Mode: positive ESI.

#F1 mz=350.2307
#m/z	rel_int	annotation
81.0701	4	C6H9+
93.0700	2	C7H9+
95.0492	5	C6H7O+
95.0857	3	C7H11+
105.0698	3	C8H9+
107.0857	3	C8H11+
109.1012	3	C8H13+
119.0858	3	C9H11+
121.1013	3	C9H13+
131.0854	2	C10H11+
133.1014	3	C10H13+
143.0858	3	C11H11+
145.1019	2	C11H13+
147.1168	3	C11H15+
155.1067	2	C9H15O2+
157.1013	3	C12H13+
159.1170	3	C12H15+
171.1169	3	C13H15+
175.1119	2	C12H15O+
203.1070	3
213.1276	3	C15H17O+
227.1436	3	C16H19O+
241.1231	3
255.1381	4
269.1534	3
273.1487	6
287.1638	5
287.2002	3
288.2306	4	C17H31NNaO+
297.1850	4
301.1437	5
315.1591	10
315.1956	7
333.1691	13
333.2059	9
350.2304	100	precursor
ID: The ion is C18H33NNaO4+. This ion alone may not settle the call. Confidence 0.97. Retention 8.8 min.

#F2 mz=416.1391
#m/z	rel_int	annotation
79.0544	10	C6H7+
81.0701	29	C6H9+
93.0699	9	C7H9+
97.0649	7	C6H9O+
105.0699	10	C8H9+
107.0856	10	C8H11+
109.0649	100	C7H9O+
109.1013	7	C8H13+
116.1072	8	C6H14NO+
119.0859	8	C9H11+
121.1012	7	C9H13+
123.0807	7	C8H11O+
126.0915	26	C7H12NO+
131.0855	7	C10H11+
133.1013	13	C10H13+
143.0854	7	C11H11+
145.1013	10	C11H13+
149.0965	8	C10H13O+
155.0261	6	C8H8ClO+
157.1014	7	C12H13+
159.0808	16	C11H11O+
159.1166	6	C12H15+
161.0961	14	C11H13O+
166.0864	9	C9H12NO2+
175.1116	6	C12H15O+
177.0907	8	C11H13O2+
183.1173	6	C14H15+
187.0757	7	C12H11O2+
195.0571	24	C11H12ClO+
223.0530	11	C12H12ClO2+
223.1488	7	C17H19+
269.1546	7	C18H21O2+
305.1299	12	C18H22ClO2+
349.1626	7
381.2118	7
399.1761	7
ID: Ion C20H28Cl2NO4+, likely [M+H]+ of C20H27Cl2NO4; structure open. This scan alone may not settle the call. Confidence 0.78. Retention 8.8 min.

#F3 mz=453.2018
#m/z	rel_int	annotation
81.0702	12	C6H9+
93.0699	18	C7H9+
95.0492	12	C6H7O+
95.0856	10	C7H11+
97.0649	8	C6H9O+
99.0441	9	C5H7O2+
105.0698	13	C8H9+
107.0856	16	C8H11+
109.0648	11	C7H9O+
109.1012	9	C8H13+
119.0852	13	C9H11+
121.0648	11	C8H9O+
121.1010	14	C9H13+
123.0806	9	C8H11O+
133.1013	11	C10H13+
135.0802	9	C9H11O+
137.0961	8	C9H13O+
145.1007	15	C11H13+
147.0807	9	C10H11O+
149.0969	12	C10H13O+
150.0914	100	C9H12NO+
159.0803	8	C11H11O+
159.1171	10	C12H15+
163.1115	9	C11H15O+
165.0916	9	C10H13O2+
171.1165	9	C13H15+
173.0963	11	C12H13O+
179.1064	9	C11H15O2+
185.0962	8	C13H13O+
215.1071	9	C14H15O2+
242.0811	8	C14H12NO3+
284.0928	10	C16H14NO4+
316.1181	37	C17H18NO5+
358.1722	9
379.1672	13
418.1919	10
ID: Best ion formula, uncertain: C25H29N2O6+. This scan alone may not settle the call. Confidence 0.87. Retention 8.4 min.

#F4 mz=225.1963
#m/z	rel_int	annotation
81.0702	1
83.0857	5	C6H11+ (*C1CCCCC1)
91.0543	1
93.0700	1
95.0855	1
99.0441	2
100.1122	37	C6H14N+ (*NC1CCCCC1)
105.0701	2	C8H9+
107.0855	2	C8H11+
109.0650	1
109.1014	1
119.0856	2	C9H11+
121.1015	2	C9H13+
123.0806	2	C8H11O+
133.1011	2	C10H13+
137.0961	1
143.1180	7	C7H15N2O+ (*NC(=O)NC1CCCCC1)
147.0805	1
147.1169	3	C11H15+
149.0959	1
151.0757	3
151.1119	6	C10H15O+
165.0910	3
165.1275	4	C11H17O+
175.1119	1
189.1279	1
193.0855	1
193.1227	3
207.1380	2
207.1749	1
225.1964	100	precursor
ID: Likely Dicyclohexylurea, O=C(NC1CCCCC1)NC1CCCCC1 (C13H24N2O, [M+H]+). Confidence 0.71. Retention 8.5 min.
Chance of each structure for C13H24N2O [M+H]+: Dicyclohexylurea, O=C(NC1CCCCC1)NC1CCCCC1 (0.71); something else (0.29)

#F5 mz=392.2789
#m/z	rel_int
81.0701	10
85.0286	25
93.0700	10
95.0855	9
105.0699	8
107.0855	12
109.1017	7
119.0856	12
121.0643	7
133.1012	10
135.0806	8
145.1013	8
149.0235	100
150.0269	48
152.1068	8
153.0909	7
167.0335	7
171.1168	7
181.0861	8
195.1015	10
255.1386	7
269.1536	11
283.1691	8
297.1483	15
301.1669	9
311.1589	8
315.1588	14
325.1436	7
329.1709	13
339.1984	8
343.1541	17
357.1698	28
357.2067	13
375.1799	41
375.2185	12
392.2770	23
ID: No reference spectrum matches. Formula: undetermined. Small ions: 171.1168 C13H15+, 152.1068 C9H14NO+, 145.1013 C11H13+, 135.0806 C9H11O+, 133.1012 C10H13+, 119.0856 C9H11+, 109.1017 C8H13+, 107.0855 C8H11+, 105.0699 C8H9+, 95.0855 C7H11+, 93.0700 C7H9+, 85.0286 C4H5O2+, 81.0701 C6H9+. Retention 8.8 min.

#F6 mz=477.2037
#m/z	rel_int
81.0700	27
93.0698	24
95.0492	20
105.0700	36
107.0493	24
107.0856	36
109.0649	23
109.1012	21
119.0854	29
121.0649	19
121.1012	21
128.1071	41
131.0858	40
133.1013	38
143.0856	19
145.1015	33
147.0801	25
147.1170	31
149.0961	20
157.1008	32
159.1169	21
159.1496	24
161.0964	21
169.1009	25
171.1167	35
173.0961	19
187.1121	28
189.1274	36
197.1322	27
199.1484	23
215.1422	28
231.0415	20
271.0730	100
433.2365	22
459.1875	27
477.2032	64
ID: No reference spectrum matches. Formula: undetermined. Small ions: 171.1167 C13H15+, 169.1009 C13H13+, 159.1496 C8H19N2O+, 159.1169 C12H15+, 157.1008 C12H13+, 149.0961 C10H13O+, 147.1170 C11H15+, 147.0801 C10H11O+, 145.1015 C11H13+, 143.0856 C11H11+, 133.1013 C10H13+, 131.0858 C10H11+, 128.1071 C7H14NO+, 121.1012 C9H13+, 121.0649 C8H9O+, 119.0854 C9H11+, 109.1012 C8H13+, 109.0649 C7H9O+, 107.0856 C8H11+, 107.0493 C7H7O+, 105.0700 C8H9+, 95.0492 C6H7O+, 93.0698 C7H9+, 81.0700 C6H9+. Retention 8.8 min.

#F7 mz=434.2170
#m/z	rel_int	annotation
76.0396	22
79.0544	12	C6H7+
81.0337	14	C5H5O+
81.0701	35	C6H9+
102.0551	25
107.0857	13	C8H11+
109.0285	17	C6H5O2+
109.0649	32	C7H9O+
119.0856	15	C9H11+
126.0913	21
127.0392	26	C6H7O3+
133.1014	15	C10H13+
161.0963	14	C11H13O+
185.0962	11	C13H13O+
187.0600	31	C8H11O5+
191.0620	33
211.1120	44	C15H15O+
217.0778	15
219.0575	100
219.0907	16
223.1484	13	C17H19+
225.1275	12	C16H17O+
245.0730	17
251.1433	71	C18H19O+
259.1250	26
268.1694	12	C18H22NO+
276.1512	13	C20H20O+•
287.1201	31
304.1465	56	C21H20O2+•
323.0971	12
362.1523	26	C23H22O4+•
380.1606	11
399.1716	12
399.2237	17
417.1819	15
417.2294	13
ID: Best ion formula, uncertain: C23H32NO7+. Confidence 0.55. Retention 8.7 min.

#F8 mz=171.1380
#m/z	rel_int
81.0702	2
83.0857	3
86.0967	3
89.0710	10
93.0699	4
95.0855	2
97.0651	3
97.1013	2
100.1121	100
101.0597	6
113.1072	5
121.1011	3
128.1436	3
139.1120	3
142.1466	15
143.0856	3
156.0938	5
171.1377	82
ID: Ion C10H19O2+, likely [M+H]+ of C10H18O2; structure open. Some main peaks are unassigned, so the spectrum may be mixed. Retention 8.5 min.

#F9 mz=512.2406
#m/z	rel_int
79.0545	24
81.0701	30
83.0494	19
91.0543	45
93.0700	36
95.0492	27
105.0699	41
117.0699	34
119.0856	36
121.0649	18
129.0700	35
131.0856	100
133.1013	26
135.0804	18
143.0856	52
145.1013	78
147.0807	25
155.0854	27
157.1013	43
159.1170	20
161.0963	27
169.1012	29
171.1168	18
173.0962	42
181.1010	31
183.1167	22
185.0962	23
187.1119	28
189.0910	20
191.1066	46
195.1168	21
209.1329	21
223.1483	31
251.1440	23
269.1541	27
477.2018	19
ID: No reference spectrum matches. Formula candidates: C25H39NO8P+ (score 0.68, explains 100%). Top candidate: [M+H]+ of C25H38NO8P. Under C25H39NO8P+: assigned ions: 269.1541 C18H21O2+, 251.1440 C18H19O+, 223.1483 C17H19+, 209.1329 C16H17+, 195.1168 C15H15+, 191.1066 C12H15O2+, 189.0910 C12H13O2+, 187.1119 C13H15O+, 185.0962 C13H13O+, 183.1167 C14H15+, 181.1010 C14H13+, 173.0962 C12H13O+, 171.1168 C13H15+, 169.1012 C13H13+, 161.0963 C11H13O+, 159.1170 C12H15+, 157.1013 C12H13+, 155.0854 C12H11+, 147.0807 C10H11O+, 145.1013 C11H13+, 143.0856 C11H11+, 135.0804 C9H11O+, 133.1013 C10H13+, 131.0856 C10H11+, 129.0700 C10H9+, 121.0649 C8H9O+, 119.0856 C9H11+, 117.0699 C9H9+, 105.0699 C8H9+, 95.0492 C6H7O+, 93.0700 C7H9+, 91.0543 C7H7+, 83.0494 C5H7O+, 81.0701 C6H9+, 79.0545 C6H7+. Retention 8.4 min.

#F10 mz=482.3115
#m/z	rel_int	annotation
81.0702	7	C6H9+
83.0494	6	C5H7O+
93.0700	8	C7H9+
95.0856	9	C7H11+
97.0649	8	C6H9O+
104.1071	100	C5H14NO+
105.0700	8	C8H9+
107.0854	11	C8H11+
109.0650	10	C7H9O+
109.1016	7	C8H13+
119.0856	9	C9H11+
121.1012	9	C9H13+
123.0805	6	C8H11O+
132.1021	20	C6H14NO2+
133.1015	9	C10H13+
135.0805	7	C9H11O+
137.0964	8	C9H13O+
145.1013	7	C11H13+
147.0809	7	C10H11O+
147.1170	6	C11H15+
149.0963	6	C10H13O+
157.1017	8	C12H13+
161.0960	7	C11H13O+
171.1165	7	C13H15+
173.0965	7	C12H13O+
173.1331	6	C13H17+
203.1074	6	C13H15O2+
229.1234	6	C15H17O2+
369.2089	8
415.2189	10
429.2293	8
433.1846	7
433.2274	6
447.1956	7
447.2489	11
482.3130	80	precursor
ID: Best ion formula, uncertain: C26H44NO7+. Confidence 0.89. Retention 8.7 min.

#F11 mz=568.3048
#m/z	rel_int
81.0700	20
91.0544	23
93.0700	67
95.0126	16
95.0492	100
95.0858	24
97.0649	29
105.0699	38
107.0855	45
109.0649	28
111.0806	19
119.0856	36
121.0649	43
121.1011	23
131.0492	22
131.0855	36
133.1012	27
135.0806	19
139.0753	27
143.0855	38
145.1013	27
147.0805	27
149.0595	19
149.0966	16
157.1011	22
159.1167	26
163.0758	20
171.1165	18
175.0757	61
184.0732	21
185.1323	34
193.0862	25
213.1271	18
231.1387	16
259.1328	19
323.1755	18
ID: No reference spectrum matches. Formula candidates: C28H46N3O7S+ (score 0.44, explains 100%). Small ions: 171.1165 C13H15+, 159.1167 C12H15+, 157.1011 C12H13+, 149.0966 C10H13O+, 145.1013 C11H13+, 143.0855 C11H11+, 135.0806 C9H11O+, 133.1012 C10H13+, 131.0855 C10H11+, 121.1011 C9H13+, 121.0649 C8H9O+, 119.0856 C9H11+, 111.0806 C7H11O+, 109.0649 C7H9O+, 107.0855 C8H11+, 105.0699 C8H9+, 97.0649 C6H9O+, 95.0858 C7H11+, 95.0492 C6H7O+, 95.0126 C5H3O2+, 93.0700 C7H9+, 91.0544 C7H7+, 81.0700 C6H9+. Retention 8.7 min.

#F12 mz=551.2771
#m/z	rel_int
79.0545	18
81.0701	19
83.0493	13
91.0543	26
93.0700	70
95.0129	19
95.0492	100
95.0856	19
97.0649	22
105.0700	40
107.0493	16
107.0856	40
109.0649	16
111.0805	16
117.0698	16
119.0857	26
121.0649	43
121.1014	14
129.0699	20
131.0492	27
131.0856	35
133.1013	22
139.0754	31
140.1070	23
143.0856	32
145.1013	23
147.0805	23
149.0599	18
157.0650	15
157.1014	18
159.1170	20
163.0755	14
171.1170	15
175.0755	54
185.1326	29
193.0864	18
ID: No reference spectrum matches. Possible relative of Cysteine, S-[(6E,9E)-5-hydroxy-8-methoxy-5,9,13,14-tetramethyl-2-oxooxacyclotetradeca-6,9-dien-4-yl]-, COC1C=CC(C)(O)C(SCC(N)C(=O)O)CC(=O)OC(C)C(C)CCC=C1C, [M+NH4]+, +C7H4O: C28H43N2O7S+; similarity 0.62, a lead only. Formula: undetermined. Small ions: 171.1170 C13H15+, 159.1170 C12H15+, 157.1014 C12H13+, 145.1013 C11H13+, 143.0856 C11H11+, 140.1070 C8H14NO+, 139.0754 C8H11O2+, 133.1013 C10H13+, 131.0856 C10H11+, 129.0699 C10H9+, 121.1014 C9H13+, 121.0649 C8H9O+, 119.0857 C9H11+, 117.0698 C9H9+, 111.0805 C7H11O+, 109.0649 C7H9O+, 107.0856 C8H11+, 107.0493 C7H7O+, 105.0700 C8H9+, 97.0649 C6H9O+, 95.0856 C7H11+, 95.0492 C6H7O+, 95.0129 C5H3O2+, 93.0700 C7H9+, 91.0543 C7H7+, 83.0493 C5H7O+, 81.0701 C6H9+, 79.0545 C6H7+. Retention 8.7 min.

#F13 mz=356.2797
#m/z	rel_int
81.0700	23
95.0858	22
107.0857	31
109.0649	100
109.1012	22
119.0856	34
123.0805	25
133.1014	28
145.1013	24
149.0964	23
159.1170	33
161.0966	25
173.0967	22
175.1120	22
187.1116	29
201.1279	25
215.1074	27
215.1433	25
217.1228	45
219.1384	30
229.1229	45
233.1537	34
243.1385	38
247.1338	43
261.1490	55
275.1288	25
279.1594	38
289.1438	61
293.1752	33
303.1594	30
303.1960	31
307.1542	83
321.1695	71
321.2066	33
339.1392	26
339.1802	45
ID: The ion is C20H38NO4+. Some main peaks are unassigned, so the spectrum may be mixed. Retention 8.6 min.

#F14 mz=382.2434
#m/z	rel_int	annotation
83.0857	10	C6H11+
93.0701	5	C7H9+
95.0492	6	C6H7O+
99.0441	6	C5H7O2+
107.0855	6	C8H11+
109.0650	5	C7H9O+
111.0805	11	C7H11O+
117.0547	59	C5H9O3+
119.0856	6	C9H11+
133.1013	6	C10H13+
143.1068	15	C8H15O2+
145.0863	8	C7H13O3+
145.1008	5	C11H13+
155.1068	100	C9H15O2+
159.1169	5	C12H15+
165.0911	6	C10H13O2+
185.1321	6	C14H17+
223.1175	15	C9H19O6+
241.1591	7
259.1698	7
269.1540	11
273.1488	7
273.1812	6
283.1697	6
287.1282	5
287.1642	32
297.1488	6
301.1799	11
305.1750	8
315.1595	15
319.1910	13
329.1749	13
333.1683	20
347.1855	33
365.1577	9
365.1965	20
ID: Ion C17H36NO8+, likely [M+NH4]+ of C17H32O8; structure open. This scan alone may not settle the call. Confidence 0.81. Retention 8.6 min.

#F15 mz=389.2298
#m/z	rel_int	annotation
79.0545	4	C6H7+
81.0700	5	C6H9+
91.0542	7	C7H7+
93.0701	6	C7H9+
95.0491	4	C6H7O+
95.0856	5	C7H11+
96.0809	13
105.0700	9	C8H9+
107.0857	7	C8H11+
119.0856	6	C9H11+
122.0963	5
129.0700	6	C10H9+
131.0856	10	C10H11+
133.1013	8	C10H13+
143.0855	6	C11H11+
145.1013	8	C11H13+
155.0855	6	C12H11+
157.1012	13	C12H13+
159.1168	5	C12H15+
167.0855	10	C13H11+
169.1012	5	C13H13+
171.1170	6	C13H15+
181.1012	13	C14H13+
183.1176	5	C14H15+
185.1329	4	C14H17+
195.1175	8	C15H15+
197.1323	6	C15H17+
205.1053	7
211.1486	7	C16H19+
223.1486	19
240.1748	24
288.1784	9
311.1663	4
347.2161	7
371.1816	5
389.2325	100	precursor
ID: Ion C21H34NaO5+, likely [M+Na]+ of C21H34O5; structure open. Confidence 0.77. Retention 8.8 min.

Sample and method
Source given for the study: Ocean Environmental Samples
Acquired on: Q Exactive
Method: Q Exactive
Title: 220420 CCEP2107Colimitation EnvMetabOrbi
Keywords: Ocean
Accession: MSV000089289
